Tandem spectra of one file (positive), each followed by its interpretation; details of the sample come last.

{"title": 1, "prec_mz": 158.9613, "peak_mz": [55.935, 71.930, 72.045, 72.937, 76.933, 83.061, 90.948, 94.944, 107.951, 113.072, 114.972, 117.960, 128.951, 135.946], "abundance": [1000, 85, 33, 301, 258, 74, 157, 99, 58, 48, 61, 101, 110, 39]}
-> Likely inorganic or metal-containing ion. Estimated probability 0.80. tR 4.9 min.

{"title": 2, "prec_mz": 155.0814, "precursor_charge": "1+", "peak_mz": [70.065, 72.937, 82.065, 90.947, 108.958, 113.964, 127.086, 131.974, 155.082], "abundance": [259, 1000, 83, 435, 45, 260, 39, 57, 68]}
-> Tentative composition C7H11N2O2+. Some main peaks are unassigned, so the spectrum may be mixed. tR 4.9 min.

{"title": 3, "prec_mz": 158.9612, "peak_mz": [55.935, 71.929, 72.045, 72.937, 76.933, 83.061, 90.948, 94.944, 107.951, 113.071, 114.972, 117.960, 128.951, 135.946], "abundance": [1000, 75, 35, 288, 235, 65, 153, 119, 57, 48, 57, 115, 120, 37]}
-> Likely inorganic or metal-containing ion. Estimated probability 0.80. tR 4.9 min.

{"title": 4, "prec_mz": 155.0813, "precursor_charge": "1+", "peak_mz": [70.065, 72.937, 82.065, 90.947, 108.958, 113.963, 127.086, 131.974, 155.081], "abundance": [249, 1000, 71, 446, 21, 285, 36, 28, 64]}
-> Tentative composition C7H11N2O2+. Some main peaks are unassigned, so the spectrum may be mixed. tR 5.0 min.

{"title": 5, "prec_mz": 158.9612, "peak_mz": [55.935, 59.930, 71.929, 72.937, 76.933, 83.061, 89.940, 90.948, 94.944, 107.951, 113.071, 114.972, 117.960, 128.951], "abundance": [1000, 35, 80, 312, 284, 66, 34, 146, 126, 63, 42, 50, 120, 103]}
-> Likely inorganic or metal-containing ion. Estimated probability 0.80. tR 5.1 min.

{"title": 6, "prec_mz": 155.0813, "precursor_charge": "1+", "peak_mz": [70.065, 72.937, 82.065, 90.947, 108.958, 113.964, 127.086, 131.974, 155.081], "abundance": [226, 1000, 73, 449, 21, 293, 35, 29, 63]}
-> Tentative composition C7H11N2O2+. Some main peaks are unassigned, so the spectrum may be mixed. tR 5.1 min.

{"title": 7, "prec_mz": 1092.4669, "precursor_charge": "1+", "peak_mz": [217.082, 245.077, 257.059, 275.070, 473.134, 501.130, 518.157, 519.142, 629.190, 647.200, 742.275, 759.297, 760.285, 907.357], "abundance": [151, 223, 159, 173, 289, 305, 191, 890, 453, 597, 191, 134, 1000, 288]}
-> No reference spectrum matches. No formula scored well. tR 5.2 min.

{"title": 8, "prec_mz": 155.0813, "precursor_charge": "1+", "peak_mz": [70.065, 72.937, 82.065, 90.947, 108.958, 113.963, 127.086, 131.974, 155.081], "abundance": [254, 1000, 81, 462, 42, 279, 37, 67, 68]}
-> Tentative composition C7H11N2O2+. Some main peaks are unassigned, so the spectrum may be mixed. tR 5.2 min.

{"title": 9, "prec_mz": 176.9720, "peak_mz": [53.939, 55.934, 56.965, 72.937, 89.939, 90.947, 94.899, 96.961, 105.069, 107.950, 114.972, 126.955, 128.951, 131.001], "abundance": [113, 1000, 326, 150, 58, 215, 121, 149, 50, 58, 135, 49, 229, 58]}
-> Likely inorganic or metal-containing ion. Estimated probability 0.80. tR 5.2 min.

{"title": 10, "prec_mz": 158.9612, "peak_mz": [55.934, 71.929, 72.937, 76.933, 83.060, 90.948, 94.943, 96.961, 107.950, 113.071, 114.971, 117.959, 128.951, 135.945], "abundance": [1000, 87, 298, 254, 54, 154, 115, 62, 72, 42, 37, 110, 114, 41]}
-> Likely inorganic or metal-containing ion. Estimated probability 0.80. tR 5.2 min.

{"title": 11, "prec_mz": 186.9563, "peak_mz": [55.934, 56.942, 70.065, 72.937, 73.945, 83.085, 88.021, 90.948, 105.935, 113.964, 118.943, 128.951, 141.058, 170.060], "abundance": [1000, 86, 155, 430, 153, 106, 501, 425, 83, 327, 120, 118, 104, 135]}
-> Likely inorganic or metal-containing ion. Estimated probability 0.80. tR 5.2 min.

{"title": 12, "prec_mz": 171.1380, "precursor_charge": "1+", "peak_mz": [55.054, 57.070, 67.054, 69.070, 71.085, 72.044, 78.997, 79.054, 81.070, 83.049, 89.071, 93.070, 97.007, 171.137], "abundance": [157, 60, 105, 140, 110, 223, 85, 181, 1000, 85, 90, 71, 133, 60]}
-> C10H19O2+; most likely C10H18O2 as [M+H]+. No structure assigned. Estimated probability 0.78. tR 5.3 min.
Peaks:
171.137 C10H19O2+ (precursor)
93.070 C7H9+ (C3H10O2 lost)
83.049 C5H7O+ (C5H12O lost)
81.070 C6H9+ (C4H10O2 lost)
79.054 C6H7+ (C4H12O2 lost)
71.085 C5H11+ (C5H8O2 lost)
69.070 C5H9+ (C5H10O2 lost)
67.054 C5H7+ (C5H12O2 lost)
57.070 C4H9+ (C6H10O2 lost)
55.054 C4H7+ (C6H12O2 lost)

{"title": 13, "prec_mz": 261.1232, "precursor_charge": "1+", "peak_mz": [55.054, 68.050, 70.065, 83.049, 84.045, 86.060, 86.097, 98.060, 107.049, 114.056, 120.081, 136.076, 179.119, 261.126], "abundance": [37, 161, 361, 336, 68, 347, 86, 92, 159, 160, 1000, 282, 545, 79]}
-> C14H17N2O3+; most likely C14H16N2O3 as [M+H]+. No structure assigned. Likely class: Carboxylic acids and derivatives. Estimated probability 0.90. tR 5.3 min.
Structure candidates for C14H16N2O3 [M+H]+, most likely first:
30% cyclo(Phe-4-Hyp), O=C1C(Cc2ccccc2)N=C(O)C2CC(O)CN12
27% cyclo(tyrosyl-prolyl), O=C1NC(Cc2ccc(O)cc2)C(=O)N2CCCC12
9% cyclo(-L-Phe-D-6-Hyp), O=C1C(Cc2ccccc2)N=C(O)C2(O)CCCN12
3% O=C1NC(Cc2ccccc2)C(=O)N2CCC(O)C12
31% not listed
Peaks:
261.126 C14H17N2O3+ (precursor)
136.076 C8H10NO+ (C6H7NO2 lost)
120.081 C8H10N+ (C6H7NO3 lost)
114.056 C5H8NO2+ (C9H9NO lost)
107.049 C7H7O+ (C7H10N2O2 lost)
98.060 C5H8NO+ (C9H9NO2 lost)
86.097 C5H12N+ (C9H5NO3 lost)
86.060 C4H8NO+ (C10H9NO2 lost)
84.045 C4H6NO+ (C10H11NO2 lost)
83.049 C5H7O+ (C9H10N2O2 lost)
70.065 C4H8N+ (C10H9NO3 lost)
68.050 C4H6N+ (C10H11NO3 lost)

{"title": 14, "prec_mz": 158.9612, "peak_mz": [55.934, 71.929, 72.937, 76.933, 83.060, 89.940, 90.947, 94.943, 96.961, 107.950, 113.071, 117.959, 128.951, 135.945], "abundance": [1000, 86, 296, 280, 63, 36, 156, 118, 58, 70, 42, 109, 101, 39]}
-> Likely inorganic or metal-containing ion. Estimated probability 0.80. tR 5.3 min.

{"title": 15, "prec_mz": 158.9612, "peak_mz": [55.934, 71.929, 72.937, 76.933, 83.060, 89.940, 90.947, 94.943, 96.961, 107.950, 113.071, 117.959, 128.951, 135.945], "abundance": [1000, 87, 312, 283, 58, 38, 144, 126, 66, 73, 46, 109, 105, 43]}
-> Likely inorganic or metal-containing ion. Estimated probability 0.80. tR 5.4 min.

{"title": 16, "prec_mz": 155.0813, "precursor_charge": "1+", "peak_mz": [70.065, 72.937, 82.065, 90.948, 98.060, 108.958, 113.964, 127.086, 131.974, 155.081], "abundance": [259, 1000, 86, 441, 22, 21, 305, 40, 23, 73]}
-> Tentative composition C7H11N2O2+. Some main peaks are unassigned, so the spectrum may be mixed. tR 5.4 min.

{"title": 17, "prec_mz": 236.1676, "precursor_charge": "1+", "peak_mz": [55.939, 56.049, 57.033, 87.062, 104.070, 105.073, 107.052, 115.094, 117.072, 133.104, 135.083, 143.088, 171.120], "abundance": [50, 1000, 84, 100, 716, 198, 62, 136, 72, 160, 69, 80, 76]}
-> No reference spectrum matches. Candidate ion formulas, none certain: C11H26NO2S+, score 0.73. Top candidate: [M+H]+ of C11H25NO2S. Assuming C11H26NO2S+: peaks explained: 171.120 C10H19S+, 143.088 C8H15S+, 135.083 C6H15OS+, 133.104 C7H17S+, 117.072 C6H13S+, 107.052 C4H11OS+, 104.070 C4H10NO2+, 57.033 C3H5O+, 56.049 C3H6N+. tR 5.4 min.

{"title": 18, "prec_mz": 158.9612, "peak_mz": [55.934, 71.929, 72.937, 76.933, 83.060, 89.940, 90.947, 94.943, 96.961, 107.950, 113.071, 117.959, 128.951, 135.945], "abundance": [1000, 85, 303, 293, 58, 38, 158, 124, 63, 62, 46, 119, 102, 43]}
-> Likely inorganic or metal-containing ion. Estimated probability 0.80. tR 5.4 min.

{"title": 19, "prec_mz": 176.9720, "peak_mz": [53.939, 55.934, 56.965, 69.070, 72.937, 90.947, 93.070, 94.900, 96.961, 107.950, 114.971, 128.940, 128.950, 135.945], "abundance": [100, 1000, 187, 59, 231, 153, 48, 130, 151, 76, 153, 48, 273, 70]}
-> Likely inorganic or metal-containing ion. Estimated probability 0.80. tR 5.5 min.

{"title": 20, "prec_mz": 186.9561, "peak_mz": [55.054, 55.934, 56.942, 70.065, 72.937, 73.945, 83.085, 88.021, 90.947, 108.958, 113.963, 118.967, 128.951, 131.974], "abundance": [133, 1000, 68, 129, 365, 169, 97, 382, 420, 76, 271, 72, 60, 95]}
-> Likely inorganic or metal-containing ion. Estimated probability 0.80. tR 5.5 min.

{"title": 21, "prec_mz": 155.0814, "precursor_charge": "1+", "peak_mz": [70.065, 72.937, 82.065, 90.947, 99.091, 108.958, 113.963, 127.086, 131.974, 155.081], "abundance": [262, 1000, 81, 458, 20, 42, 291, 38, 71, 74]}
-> Tentative composition C7H11N2O2+. Some main peaks are unassigned, so the spectrum may be mixed. tR 5.5 min.

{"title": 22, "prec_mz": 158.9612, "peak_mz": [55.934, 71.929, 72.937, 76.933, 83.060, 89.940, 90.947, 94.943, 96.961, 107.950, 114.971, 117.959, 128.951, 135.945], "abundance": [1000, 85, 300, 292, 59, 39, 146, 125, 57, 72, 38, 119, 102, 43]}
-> Likely inorganic or metal-containing ion. Estimated probability 0.80. tR 5.5 min.

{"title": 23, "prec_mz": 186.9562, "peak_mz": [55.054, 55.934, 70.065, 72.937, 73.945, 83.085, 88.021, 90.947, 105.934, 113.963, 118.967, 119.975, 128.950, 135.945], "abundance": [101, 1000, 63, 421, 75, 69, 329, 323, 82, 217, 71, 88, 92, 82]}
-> Likely inorganic or metal-containing ion. Estimated probability 0.80. tR 5.5 min.

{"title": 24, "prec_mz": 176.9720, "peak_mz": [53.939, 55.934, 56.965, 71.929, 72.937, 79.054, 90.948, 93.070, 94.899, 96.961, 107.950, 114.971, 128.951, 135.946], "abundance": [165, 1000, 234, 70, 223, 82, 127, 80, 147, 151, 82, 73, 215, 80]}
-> Likely inorganic or metal-containing ion. Estimated probability 0.80. tR 5.6 min.

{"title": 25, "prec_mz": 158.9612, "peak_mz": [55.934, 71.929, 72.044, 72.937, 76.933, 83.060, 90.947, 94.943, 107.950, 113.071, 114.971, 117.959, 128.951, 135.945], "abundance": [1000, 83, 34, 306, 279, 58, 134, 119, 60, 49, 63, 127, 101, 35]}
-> Likely inorganic or metal-containing ion. Estimated probability 0.80. tR 5.6 min.

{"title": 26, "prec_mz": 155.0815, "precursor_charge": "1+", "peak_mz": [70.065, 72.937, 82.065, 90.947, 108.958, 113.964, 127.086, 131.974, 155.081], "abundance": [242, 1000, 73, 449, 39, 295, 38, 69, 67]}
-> Tentative composition C7H11N2O2+. Some main peaks are unassigned, so the spectrum may be mixed. tR 5.6 min.

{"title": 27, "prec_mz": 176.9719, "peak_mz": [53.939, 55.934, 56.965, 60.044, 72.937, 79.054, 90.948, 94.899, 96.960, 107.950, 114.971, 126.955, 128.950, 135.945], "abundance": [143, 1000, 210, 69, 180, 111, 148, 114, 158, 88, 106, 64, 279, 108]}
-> Likely inorganic or metal-containing ion. Estimated probability 0.80. tR 5.6 min.

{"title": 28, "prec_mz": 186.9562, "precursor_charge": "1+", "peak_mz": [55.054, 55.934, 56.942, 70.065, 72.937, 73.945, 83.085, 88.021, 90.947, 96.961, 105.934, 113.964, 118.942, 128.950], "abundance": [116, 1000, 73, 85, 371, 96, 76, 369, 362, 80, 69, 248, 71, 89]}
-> Likely inorganic or metal-containing ion. Estimated probability 0.80. tR 5.7 min.

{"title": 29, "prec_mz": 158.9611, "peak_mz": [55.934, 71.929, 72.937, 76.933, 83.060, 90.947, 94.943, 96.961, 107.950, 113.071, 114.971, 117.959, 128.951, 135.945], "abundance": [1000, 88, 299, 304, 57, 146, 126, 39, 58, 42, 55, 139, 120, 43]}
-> Likely inorganic or metal-containing ion. Estimated probability 0.80. tR 5.7 min.

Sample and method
Sample origin: Amycolatopsis japonicum
Mass spectrometer: Orbitrap ID-X
Preparation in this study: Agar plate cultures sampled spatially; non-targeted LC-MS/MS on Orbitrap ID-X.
Setting: agar plate
Data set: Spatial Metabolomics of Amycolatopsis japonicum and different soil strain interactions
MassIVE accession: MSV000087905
